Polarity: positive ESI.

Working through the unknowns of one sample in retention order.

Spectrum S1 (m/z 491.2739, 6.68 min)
# TOP (over 50%)
176.9931 [C3H7NaO5P+], 491.2750 [C22H45NaO8P+ precursor]
# HIGH (20 to 50%)
195.0029 [C3H9NaO6P+], 251.0289 [C6H13NaO7P+]
# MID (5 to 20%)
66.0344, 106.0863, 247.7396, 261.2484, 399.2281
Identity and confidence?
Tentatively the lipid LPG O-16:1 (C22H45O8P, [M+Na]+). Estimated probability 0.70.

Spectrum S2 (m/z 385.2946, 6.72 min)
# TOP (over 50%)
87.0442 [C4H7O2+]
# HIGH (20 to 50%)
97.1013 [C7H13+]
# MID (5 to 20%)
69.0703 [C5H9+], 81.0701 [C6H9+], 83.0859 [C6H11+], 95.0857 [C7H11+], 97.0650 [C6H9O+], 121.1016 [C9H13+], 149.1330 [C11H17+], 263.2360 [C18H31O+]
Identity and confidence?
Ion C22H41O5+, likely [M+H]+ of C22H40O5; structure open. Estimated probability 0.74.

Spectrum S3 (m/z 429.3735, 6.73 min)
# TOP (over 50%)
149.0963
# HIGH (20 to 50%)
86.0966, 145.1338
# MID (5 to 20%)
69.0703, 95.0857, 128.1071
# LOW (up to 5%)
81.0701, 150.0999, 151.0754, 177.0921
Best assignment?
Low-mass fragments fit 149.0963 C10H13O+, 145.1338 C7H17N2O+, 95.0857 C7H11+, 86.0966 C5H12N+, 69.0703 C5H9+. Commonly read as 86.0966 (leucine or isoleucine immonium), though other structures fit. Formula: undetermined. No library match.

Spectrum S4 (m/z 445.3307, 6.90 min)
# TOP (over 50%)
151.0756 [C9H11O2+]
# HIGH (20 to 50%)
191.1065 [C12H15O2+]
# MID (5 to 20%)
90.9770, 95.0858 [C7H11+], 109.1021 [C8H13+], 135.1176 [C10H15+], 147.1181, 149.0972 [C10H13O+], 152.0793, 205.1217 [C13H17O2+]
Which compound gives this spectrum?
Ion C28H45O4+, likely [M+H]+ of C28H44O4; structure open. Class: Prenol lipids. Estimated probability 0.84.

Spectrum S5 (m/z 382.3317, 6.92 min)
# TOP (over 50%)
71.0858 [C5H11+], 88.1123 [C5H14N+], 276.2325, 364.3213 [C23H42NO2+]
# MID (5 to 20%)
81.0700 [C6H9+], 93.0699 [C7H9+], 121.1011 [C9H13+], 135.1169 [C10H15+], 258.2215, 340.2236
What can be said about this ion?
Ion C23H44NO3+, likely [M+H]+ of C23H43NO3; structure open. Estimated probability 0.81.

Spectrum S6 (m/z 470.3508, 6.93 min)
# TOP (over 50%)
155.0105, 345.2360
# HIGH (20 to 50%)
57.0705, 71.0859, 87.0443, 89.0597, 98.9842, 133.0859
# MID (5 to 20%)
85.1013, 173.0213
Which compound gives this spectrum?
Low-mass fragments fit 89.0597 C4H9O2+, 87.0443 C4H7O2+, 85.1013 C6H13+, 71.0859 C5H11+, 57.0705 C4H9+. Commonly read as 89.0597 (polyethylene glycol unit), though other structures fit. Formula: undetermined. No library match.

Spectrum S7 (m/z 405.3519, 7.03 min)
# TOP (over 50%)
405.3524 [C30H45+ precursor]
# HIGH (20 to 50%)
81.0702 [C6H9+], 95.0855 [C7H11+], 109.1010 [C8H13+], 121.1012 [C9H13+]
# MID (5 to 20%)
107.0858 [C8H11+], 133.1015 [C10H13+], 159.1170 [C12H15+], 215.1806 [C16H23+], 253.1954 [C19H25+]
Annotation?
Tentative composition C30H45+. Estimated probability 0.69.

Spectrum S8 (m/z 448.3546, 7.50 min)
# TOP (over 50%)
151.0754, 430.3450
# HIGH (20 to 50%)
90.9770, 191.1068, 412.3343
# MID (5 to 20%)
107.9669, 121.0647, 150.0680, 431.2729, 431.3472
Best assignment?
Losses from the precursor: H2O to 430.3450, 2 H2O to 412.3343. Ranked ion formulas (unconfirmed): C26H46N3O3+ 0.70. If right, neutral C26H45N3O3, [M+H]+. If C26H46N3O3+: fragment formulas: 430.3450 C26H44N3O2+, 412.3343 C26H42N3O+, 191.1068 C12H15O2+, 151.0754 C9H11O2+, 121.0647 C8H9O+. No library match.
